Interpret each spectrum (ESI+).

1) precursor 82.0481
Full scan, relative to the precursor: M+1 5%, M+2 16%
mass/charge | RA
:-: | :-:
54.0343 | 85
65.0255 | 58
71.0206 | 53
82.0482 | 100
Ion C4H5N2+, likely [M+H]+ of C4H4N2; structure open. What was isolated is the M+1 isotope of that ion. (p = 0.80). RT 135 s. Collision energy 53.

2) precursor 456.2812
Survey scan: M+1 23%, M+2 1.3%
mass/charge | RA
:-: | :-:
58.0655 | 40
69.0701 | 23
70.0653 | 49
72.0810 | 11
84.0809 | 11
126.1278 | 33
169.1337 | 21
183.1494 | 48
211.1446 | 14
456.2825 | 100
Ion formula probably C21H38N5O6+. The call may need more than this one scan. (p = 0.77). RT 135 s. Collision energy 53.
Annotated peaks: 456.2825 precursor; 211.1446 C11H19N2O2+; 183.1494 C10H19N2O+; 169.1337 C9H17N2O+; 126.1278 C8H16N+; 84.0809 C5H10N+; 72.0810 C4H10N+; 70.0653 C4H8N+; 69.0701 C5H9+; 58.0655 C3H8N+

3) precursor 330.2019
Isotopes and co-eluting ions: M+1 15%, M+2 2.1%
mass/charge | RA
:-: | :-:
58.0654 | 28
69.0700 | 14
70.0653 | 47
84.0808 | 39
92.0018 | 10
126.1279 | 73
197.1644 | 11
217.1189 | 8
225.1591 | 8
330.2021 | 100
Candidate ion formulas, none certain: C15H28N3O5+ (score 0.60, explains 62%). Top candidate: [M+H]+ of C15H27N3O5. Under C15H28N3O5+: peaks explained: 225.1591 C12H21N2O2+, 217.1189 C9H17N2O4+, 197.1644 C11H21N2O+, 126.1279 C8H16N+, 84.0808 C5H10N+, 70.0653 C4H8N+, 69.0700 C5H9+, 58.0654 C3H8N+. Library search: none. RT 138 s. Collision energy 53.

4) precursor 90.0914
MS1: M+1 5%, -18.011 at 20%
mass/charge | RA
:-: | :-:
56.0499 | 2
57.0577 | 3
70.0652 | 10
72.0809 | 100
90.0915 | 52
Likely Dimethylethanolamine, CN(C)CCO (C4H11NO, [M+H]+). Class: Organonitrogen compounds. (p = 0.77). RT 119 s. Collision energy 53.
Annotated peaks: 90.0915 precursor; 72.0809 C4H10N+ loss of H2O
Structure candidates for C4H11NO [M+H]+, most likely first: 0.77 Dimethylethanolamine, CN(C)CCO; 0.23 not listed

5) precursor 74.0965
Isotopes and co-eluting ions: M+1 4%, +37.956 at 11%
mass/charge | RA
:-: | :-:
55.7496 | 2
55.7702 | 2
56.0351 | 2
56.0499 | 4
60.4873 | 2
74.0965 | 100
Ion formula probably C4H12N+. This scan alone may not settle the call. RT 131 s. Collision energy 53.

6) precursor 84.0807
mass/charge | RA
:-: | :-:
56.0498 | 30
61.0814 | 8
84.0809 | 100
The ion is C5H10N+. This scan alone may not settle the call. (p = 0.98) The spectrum may be mixed. RT 128 s. Collision energy 53.
Annotated peaks: 84.0809 precursor; 56.0498 C3H6N+ loss of C2H4
Structure candidates for C5H11NO [M+H-H2O]+, most likely first: 0.18 Isovaleramide, CC(C)CC(N)=O; 0.04 N-Butylformamide, CCCCNC=O; 0.78 not listed

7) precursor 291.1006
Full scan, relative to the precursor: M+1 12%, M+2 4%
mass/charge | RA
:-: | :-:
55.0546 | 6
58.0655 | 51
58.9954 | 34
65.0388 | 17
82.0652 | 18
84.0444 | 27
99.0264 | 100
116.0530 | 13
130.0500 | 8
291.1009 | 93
Ion formula probably C11H19N2O5S+. (p = 0.61). RT 128 s. Collision energy 53.
Annotated peaks: 291.1009 precursor; 130.0500 C5H8NO3+ loss of C6H11NO2S; 116.0530 C5H10NS+ loss of C6H9NO5; 99.0264 C5H7S+ loss of C6H12N2O5; 84.0444 C4H6NO+; 82.0652 C5H8N+; 65.0388 C5H5+; 58.9954 C2H3S+; 58.0655 C3H8N+; 55.0546 C4H7+
Structure candidates for C11H18N2O5S [M+H]+, most likely first: 0.16 CC1(C)NC(C(=O)NC(CCC(=O)O)C(=O)O)CS1 (in silico); 0.84 not listed

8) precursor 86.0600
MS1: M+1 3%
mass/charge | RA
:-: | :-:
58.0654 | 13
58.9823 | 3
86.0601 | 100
The ion is C4H8NO+. This scan alone may not settle the call. (p = 0.97). RT 135 s. Collision energy 53.
Annotated peaks: 86.0601 precursor; 58.0654 C3H8N+ loss of CO

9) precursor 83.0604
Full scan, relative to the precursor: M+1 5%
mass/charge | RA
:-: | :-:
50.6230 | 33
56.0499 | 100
Ion C4H7N2+, likely [M+H]+ of C4H6N2; structure open. This scan alone may not settle the call. (p = 0.82). RT 118 s. Collision energy 53.
Annotated peaks: 56.0499 C3H6N+ loss of HCN
Structure candidates for C4H6N2 [M+H]+, most likely first: 0.25 Fomepizole, Cc1cn[nH]c1; 0.05 1-Methylimidazole, Cn1ccnc1; 0.05 4-methylimidazole, Cc1cnc[nH]1; 0.65 not listed

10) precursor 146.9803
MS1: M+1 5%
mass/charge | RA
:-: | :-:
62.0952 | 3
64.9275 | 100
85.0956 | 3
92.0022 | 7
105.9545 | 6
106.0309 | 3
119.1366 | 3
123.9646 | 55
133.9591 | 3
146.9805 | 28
Reads as inorganic or metal-containing ion. (p = 0.80). RT 125 s. Collision energy 53.

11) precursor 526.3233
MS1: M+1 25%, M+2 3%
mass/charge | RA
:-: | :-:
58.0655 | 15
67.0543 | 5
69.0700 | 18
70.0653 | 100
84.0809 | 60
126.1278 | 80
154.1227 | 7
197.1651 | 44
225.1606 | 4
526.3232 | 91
Low-mass fragments fit 154.1227 C9H16NO+, 126.1278 C8H16N+, 84.0809 C5H10N+, 70.0653 C4H8N+, 69.0700 C5H9+, 58.0655 C3H8N+. No confident formula. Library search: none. RT 132 s. Collision energy 53.

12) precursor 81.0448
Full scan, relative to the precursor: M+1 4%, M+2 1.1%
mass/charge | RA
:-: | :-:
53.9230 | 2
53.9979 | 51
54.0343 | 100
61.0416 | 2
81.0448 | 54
Ion formula probably C4H5N2+. (p = 0.77). RT 138 s. Collision energy 53.
Annotated peaks: 81.0448 precursor; 54.0343 C3H4N+ loss of HCN
Structure candidates for C4H4N2 [M+H]+, most likely first: 0.33 Pyrimidine, c1cncnc1; 0.08 Pyrazine, c1cnccn1; 0.03 Pyridazine, c1ccnnc1; 0.56 not listed

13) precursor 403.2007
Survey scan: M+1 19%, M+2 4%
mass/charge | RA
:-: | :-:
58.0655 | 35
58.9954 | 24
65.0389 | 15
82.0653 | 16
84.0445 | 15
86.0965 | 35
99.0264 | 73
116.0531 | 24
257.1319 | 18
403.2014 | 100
Candidate ion formulas, none certain: C17H31N4O5S+ (score 0.68, explains 100%). Top candidate: [M+H]+ of C17H30N4O5S. Under C17H31N4O5S+: main product ions: 257.1319 C12H21N2O2S+, 116.0531 C5H10NS+, 99.0264 C5H7S+, 86.0965 C5H12N+, 84.0445 C4H6NO+, 82.0653 C5H8N+, 65.0389 C5H5+, 58.9954 C2H3S+, 58.0655 C3H8N+. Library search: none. RT 115 s. Collision energy 53.

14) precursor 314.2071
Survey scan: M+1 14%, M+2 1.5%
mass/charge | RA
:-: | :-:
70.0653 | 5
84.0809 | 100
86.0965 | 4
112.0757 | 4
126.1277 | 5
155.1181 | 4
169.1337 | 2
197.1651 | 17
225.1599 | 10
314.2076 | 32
Candidate ion formulas, none certain: C15H28N3O4+ (score 0.89, explains 100%). Top candidate: [M+H]+ of C15H27N3O4. Under C15H28N3O4+: peaks explained: 225.1599 C12H21N2O2+, 197.1651 C11H21N2O+, 126.1277 C8H16N+, 112.0757 C6H10NO+, 84.0809 C5H10N+, 70.0653 C4H8N+. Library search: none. RT 119 s. Collision energy 53.

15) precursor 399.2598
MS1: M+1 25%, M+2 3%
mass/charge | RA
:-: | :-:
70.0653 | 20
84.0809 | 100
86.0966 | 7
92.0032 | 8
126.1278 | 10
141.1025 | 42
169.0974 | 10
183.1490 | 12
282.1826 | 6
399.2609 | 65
Ion formula probably C19H35N4O5+. The call may need more than this one scan. (p = 0.54). RT 135 s. Collision energy 53.
Annotated peaks: 399.2609 precursor; 183.1490 C10H19N2O+; 169.0974 C8H13N2O2+; 141.1025 C7H13N2O+; 126.1278 C8H16N+; 86.0966 C5H12N+; 84.0809 C5H10N+; 70.0653 C4H8N+

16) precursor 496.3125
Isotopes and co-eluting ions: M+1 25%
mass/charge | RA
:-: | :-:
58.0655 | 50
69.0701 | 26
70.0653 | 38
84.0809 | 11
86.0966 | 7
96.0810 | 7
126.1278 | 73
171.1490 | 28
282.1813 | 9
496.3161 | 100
Low-mass fragments fit 171.1490 C9H19N2O+, 126.1278 C8H16N+, 96.0810 C6H10N+, 86.0966 C5H12N+, 84.0809 C5H10N+, 70.0653 C4H8N+, 69.0701 C5H9+, 58.0655 C3H8N+. Candidate ion formulas, none certain: C24H42N5O6+ (score 0.20, explains 91%). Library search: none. RT 139 s. Collision energy 53.

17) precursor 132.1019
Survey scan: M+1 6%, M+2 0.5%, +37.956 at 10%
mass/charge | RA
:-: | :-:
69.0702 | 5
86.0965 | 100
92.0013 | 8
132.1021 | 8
Ion C6H14NO2+, likely [M+H]+ of C6H13NO2; structure open. Class: Carboxylic acids and derivatives. (p = 0.77). RT 119 s. Collision energy 53.
Annotated peaks: 132.1021 precursor; 86.0965 C5H12N+ loss of CH2O2; 69.0702 C5H9+ loss of CH5NO2
Structure candidates for C6H13NO2 [M+H]+, most likely first: 0.27 Leucine, CC(C)CC(N)C(=O)O; 0.05 Isoleucine, CCC(C)C(N)C(=O)O; 0.68 not listed

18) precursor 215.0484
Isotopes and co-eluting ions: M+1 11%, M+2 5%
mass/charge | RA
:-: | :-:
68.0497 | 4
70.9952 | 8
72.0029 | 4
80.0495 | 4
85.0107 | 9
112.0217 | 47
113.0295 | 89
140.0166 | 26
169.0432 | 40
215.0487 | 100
Likely 2-[[2-(4-methyl-1,3-thiazol-5-yl)acetyl]amino]acetic acid, Cc1ncsc1CC(=O)NCC(=O)O (C8H10N2O3S, [M+H]+). Class: Carboxylic acids and derivatives. (p = 0.72). RT 116 s. Collision energy 53.
Annotated peaks: 215.0487 precursor; 169.0432 C7H9N2OS+ loss of CH2O2; 140.0166 C6H6NOS+ from *C(=O)Cc1scnc1C; 112.0217 C5H6NS+ from *Cc1scnc1C; 85.0107 C4H5S+ loss of C4H6N2O3; 80.0495 C5H6N+ loss of C3H5NO3S; 70.9952 C3H3S+ loss of C5H8N2O3; 68.0497 C4H6N+ loss of C4H5NO3S
Structure candidates for C8H10N2O3S [M+H]+, most likely first: 0.72 2-[[2-(4-methyl-1,3-thiazol-5-yl)acetyl]amino]acetic acid, Cc1ncsc1CC(=O)NCC(=O)O; 0.28 not listed

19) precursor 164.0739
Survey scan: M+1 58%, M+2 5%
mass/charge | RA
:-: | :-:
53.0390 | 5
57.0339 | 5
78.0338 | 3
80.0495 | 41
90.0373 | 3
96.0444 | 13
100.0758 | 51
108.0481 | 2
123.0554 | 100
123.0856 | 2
Low-mass fragments fit 100.0758 C5H10NO+. No confident formula. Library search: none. RT 125 s. Collision energy 53.

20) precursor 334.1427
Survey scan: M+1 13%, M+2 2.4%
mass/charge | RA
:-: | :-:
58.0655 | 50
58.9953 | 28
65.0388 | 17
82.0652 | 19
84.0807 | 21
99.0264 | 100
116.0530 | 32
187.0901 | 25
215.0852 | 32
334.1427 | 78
Candidate ion formulas, none certain: C13H24N3O5S+ (score 0.83, explains 96%). Top candidate: [M+H]+ of C13H23N3O5S. Under C13H24N3O5S+: assigned ions: 215.0852 C9H15N2O2S+, 187.0901 C8H15N2OS+, 116.0530 C5H10NS+, 99.0264 C5H7S+, 84.0807 C5H10N+, 82.0652 C5H8N+, 65.0388 C5H5+, 58.9953 C2H3S+, 58.0655 C3H8N+. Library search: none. RT 125 s. Collision energy 53.

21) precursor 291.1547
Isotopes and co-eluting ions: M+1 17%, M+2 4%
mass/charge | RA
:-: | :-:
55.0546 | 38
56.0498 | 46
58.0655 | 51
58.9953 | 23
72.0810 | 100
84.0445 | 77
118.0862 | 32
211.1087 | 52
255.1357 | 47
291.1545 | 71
Ion formula probably C12H23N2O6+. (p = 0.54). RT 116 s. Collision energy 53.
Annotated peaks: 291.1545 precursor; 211.1087 C10H15N2O3+ loss of C2H8O3; 118.0862 C5H12NO2+ loss of C7H11NO4; 84.0445 C4H6NO+; 72.0810 C4H10N+; 58.0655 C3H8N+; 56.0498 C3H6N+; 55.0546 C4H7+

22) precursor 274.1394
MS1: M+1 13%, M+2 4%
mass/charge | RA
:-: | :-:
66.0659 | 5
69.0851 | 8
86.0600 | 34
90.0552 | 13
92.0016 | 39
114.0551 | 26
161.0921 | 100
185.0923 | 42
[M+H]+ of C11H19N3O5; probably CC(=O)NC(C)C(=O)NC(C)C(=O)NC(C)C(=O)O or a near isomer. (p = 0.72). RT 132 s. Collision energy 53.
Annotated peaks: 185.0923 C8H13N2O3+ loss of C3H7NO2; 161.0921 C6H13N2O3+ loss of C5H7NO2; 114.0551 C5H8NO2+ loss of C6H12N2O3; 90.0552 C3H8NO2+ loss of C8H12N2O3; 86.0600 C4H8NO+ loss of C7H12N2O4
Structure candidates for C11H19N3O5 [M+H]+, most likely first: 0.72 CC(=O)NC(C)C(=O)NC(C)C(=O)NC(C)C(=O)O; 0.28 not listed

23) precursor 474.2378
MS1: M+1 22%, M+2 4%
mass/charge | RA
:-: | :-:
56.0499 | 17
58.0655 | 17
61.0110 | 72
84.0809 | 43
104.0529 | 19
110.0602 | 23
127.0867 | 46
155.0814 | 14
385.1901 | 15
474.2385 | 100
Low-mass fragments fit 155.0814 C7H11N2O2+, 127.0867 C6H11N2O+, 110.0602 C6H8NO+, 84.0809 C5H10N+, 58.0655 C3H8N+, 56.0499 C3H6N+. Candidate ion formulas, none certain: C20H36N5O6S+ (score 0.32, explains 100%). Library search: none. RT 132 s. Collision energy 53.

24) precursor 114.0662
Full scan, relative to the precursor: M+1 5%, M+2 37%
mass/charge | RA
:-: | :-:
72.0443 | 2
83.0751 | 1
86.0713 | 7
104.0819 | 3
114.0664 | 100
Ion C4H8N3O+, likely [M+H]+ of C4H7N3O; structure open. (p = 0.88). RT 118 s. Collision energy 53.
Annotated peaks: 114.0664 precursor; 86.0713 C3H8N3+ loss of CO; 72.0443 C3H6NO+ loss of CH2N2
Structure candidates for C4H7N3O [M+H]+, most likely first: 0.12 Creatinine, Cn1cc(O)nc1N; 0.88 not listed

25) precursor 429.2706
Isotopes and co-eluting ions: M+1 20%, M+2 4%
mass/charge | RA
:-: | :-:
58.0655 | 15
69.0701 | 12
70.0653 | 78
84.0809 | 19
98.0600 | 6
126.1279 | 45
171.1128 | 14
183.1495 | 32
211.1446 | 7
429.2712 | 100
Ion formula probably C20H37N4O6+. The call may need more than this one scan. (p = 0.81). RT 119 s. Collision energy 53.
Annotated peaks: 429.2712 precursor; 211.1446 C11H19N2O2+; 183.1495 C10H19N2O+; 171.1128 C8H15N2O2+; 126.1279 C8H16N+; 98.0600 C5H8NO+; 84.0809 C5H10N+; 70.0653 C4H8N+; 69.0701 C5H9+; 58.0655 C3H8N+

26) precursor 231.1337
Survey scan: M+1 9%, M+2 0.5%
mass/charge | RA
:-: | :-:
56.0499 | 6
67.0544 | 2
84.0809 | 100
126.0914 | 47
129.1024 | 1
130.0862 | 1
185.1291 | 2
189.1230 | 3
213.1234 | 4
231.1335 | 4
Likely N,N'-Diacetyl-lysine, CC(=O)NCCCCC(NC(C)=O)C(=O)O (C10H18N2O4, [M+H]+). Class: Carboxylic acids and derivatives. (p = 0.78). RT 138 s. Collision energy 53.
Annotated peaks: 231.1335 precursor; 213.1234 C10H17N2O3+ loss of H2O; 126.0914 C7H12NO+ loss of C3H7NO3; 84.0809 C5H10N+ loss of C5H9NO4; 56.0499 C3H6N+ loss of C7H13NO4
Structure candidates for C10H18N2O4 [M+H]+, most likely first: 0.78 N,N'-Diacetyl-lysine, CC(=O)NCCCCC(NC(C)=O)C(=O)O; 0.22 not listed

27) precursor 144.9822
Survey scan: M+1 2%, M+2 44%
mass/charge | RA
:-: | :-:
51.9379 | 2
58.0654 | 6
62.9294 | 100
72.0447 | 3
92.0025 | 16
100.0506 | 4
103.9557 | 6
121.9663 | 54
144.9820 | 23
Reads as inorganic or metal-containing ion. (p = 0.80). RT 122 s. Collision energy 53.

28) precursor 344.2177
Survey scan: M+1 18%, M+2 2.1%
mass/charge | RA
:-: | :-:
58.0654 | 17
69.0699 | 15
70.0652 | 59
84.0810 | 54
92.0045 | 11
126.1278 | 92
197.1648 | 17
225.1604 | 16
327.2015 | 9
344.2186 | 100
Ion formula probably C16H30N3O5+. This ion alone may not settle the call. (p = 0.80). RT 122 s. Collision energy 53.
Annotated peaks: 344.2186 precursor; 225.1604 C12H21N2O2+ loss of C4H9NO3; 197.1648 C11H21N2O+ loss of C5H9NO4; 126.1278 C8H16N+; 84.0810 C5H10N+; 70.0652 C4H8N+; 69.0699 C5H9+; 58.0654 C3H8N+

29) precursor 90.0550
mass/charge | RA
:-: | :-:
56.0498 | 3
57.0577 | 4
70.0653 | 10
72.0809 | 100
The ion is C3H8NO2+. Much of the strong signal is not assigned to this ion. The spectrum may be mixed. RT 125 s. Collision energy 53.

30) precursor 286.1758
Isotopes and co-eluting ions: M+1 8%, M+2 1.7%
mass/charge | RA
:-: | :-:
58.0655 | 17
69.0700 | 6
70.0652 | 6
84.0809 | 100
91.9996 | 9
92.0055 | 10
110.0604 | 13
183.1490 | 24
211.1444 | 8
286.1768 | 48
Candidate ion formulas, none certain: C13H24N3O4+ (score 0.53, explains 68%). Top candidate: [M+H]+ of C13H23N3O4. Under C13H24N3O4+: peaks explained: 211.1444 C11H19N2O2+, 183.1490 C10H19N2O+, 110.0604 C6H8NO+, 84.0809 C5H10N+, 70.0652 C4H8N+, 69.0700 C5H9+, 58.0655 C3H8N+. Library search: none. RT 139 s. Collision energy 53.

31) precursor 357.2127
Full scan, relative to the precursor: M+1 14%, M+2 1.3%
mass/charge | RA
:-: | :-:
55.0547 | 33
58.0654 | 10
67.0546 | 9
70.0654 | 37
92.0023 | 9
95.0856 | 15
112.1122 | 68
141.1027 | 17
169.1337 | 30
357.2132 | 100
Low-mass fragments fit 169.1337 C9H17N2O+, 141.1027 C7H13N2O+, 112.1122 C7H14N+, 95.0856 C7H11+, 70.0654 C4H8N+, 67.0546 C5H7+, 58.0654 C3H8N+, 55.0547 C4H7+. Candidate ion formulas, none certain: C16H29N4O5+ (score 0.21, explains 80%). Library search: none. RT 138 s. Collision energy 53.

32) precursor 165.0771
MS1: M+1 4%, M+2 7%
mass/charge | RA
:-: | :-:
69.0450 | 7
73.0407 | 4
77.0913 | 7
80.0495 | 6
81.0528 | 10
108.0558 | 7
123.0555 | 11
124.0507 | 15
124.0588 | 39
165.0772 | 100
The ion is C7H9N4O+. This scan alone may not settle the call. RT 132 s. Collision energy 53.

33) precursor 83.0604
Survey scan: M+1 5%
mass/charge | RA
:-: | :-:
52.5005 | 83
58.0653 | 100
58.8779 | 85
The ion is C4H7N2+. This scan alone may not settle the call. Much of the strong signal is not assigned to this ion. RT 118 s. Collision energy 53.

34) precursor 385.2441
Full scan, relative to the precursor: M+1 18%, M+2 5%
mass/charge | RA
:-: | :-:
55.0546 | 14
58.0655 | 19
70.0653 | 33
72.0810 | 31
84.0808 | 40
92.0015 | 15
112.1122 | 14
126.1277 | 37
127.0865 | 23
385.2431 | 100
Ion formula probably C18H33N4O5+. The call may need more than this one scan. (p = 0.69). RT 131 s. Collision energy 53.
Annotated peaks: 385.2431 precursor; 127.0865 C6H11N2O+; 126.1277 C8H16N+; 112.1122 C7H14N+; 92.0015 C4N2O+•; 84.0808 C5H10N+; 72.0810 C4H10N+; 70.0653 C4H8N+; 58.0655 C3H8N+; 55.0546 C4H7+

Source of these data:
Species: Mus musculus
MS platform: Thermo Q Exactive Orbitrap
Time: 4 h after injection
Treatment: vehicle (saline)
Material: duodenum intestinal content
Run details: chromatography: HILIC; Merck SeQuant ZIC-HILIC (150 x 2.1 mm, 5 µm); treatment group: Vehicle; sample source: Intestinal content
Data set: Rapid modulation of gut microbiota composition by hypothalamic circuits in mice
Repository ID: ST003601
